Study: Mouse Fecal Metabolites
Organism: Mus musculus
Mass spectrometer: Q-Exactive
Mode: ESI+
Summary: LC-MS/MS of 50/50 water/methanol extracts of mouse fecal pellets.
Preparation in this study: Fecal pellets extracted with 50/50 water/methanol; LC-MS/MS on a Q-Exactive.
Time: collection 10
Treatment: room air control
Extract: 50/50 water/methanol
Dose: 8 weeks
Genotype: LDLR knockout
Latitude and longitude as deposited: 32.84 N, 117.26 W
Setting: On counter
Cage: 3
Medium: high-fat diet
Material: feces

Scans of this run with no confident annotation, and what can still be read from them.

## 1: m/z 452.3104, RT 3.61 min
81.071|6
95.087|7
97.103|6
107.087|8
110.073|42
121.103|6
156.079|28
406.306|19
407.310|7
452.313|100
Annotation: C24H42N3O5+; most likely C24H41N3O5 as [M+H]+. No structure assigned. Class: Carboxylic acids and derivatives. This scan alone may not settle the call.
Ranked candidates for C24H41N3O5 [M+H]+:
- 11% O=C(O)CCCCCCCCCCCCCCCCC(=O)NC(Cc1cnc[nH]1)C(=O)O (in silico)
- 4% O=C(CCCCCCCC1OC1CCCCCCCCO)NC(Cc1cnc[nH]1)C(=O)O (in silico)
- 85% something else

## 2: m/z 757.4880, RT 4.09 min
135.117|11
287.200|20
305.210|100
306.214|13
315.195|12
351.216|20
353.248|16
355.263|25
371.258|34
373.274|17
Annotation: Main product ions: 373.274 C24H37O3+, 371.258 C24H35O3+, 355.263 C24H35O2+, 351.216 C20H31O5+, 305.210 C19H29O3+, 287.200 C19H27O2+. Ion formula probably C44H69O10+.

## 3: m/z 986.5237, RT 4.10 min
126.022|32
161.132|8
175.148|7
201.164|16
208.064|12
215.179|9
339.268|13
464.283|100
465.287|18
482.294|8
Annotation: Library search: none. Formula: undetermined. Low-mass fragments fit 161.132 C12H17+.
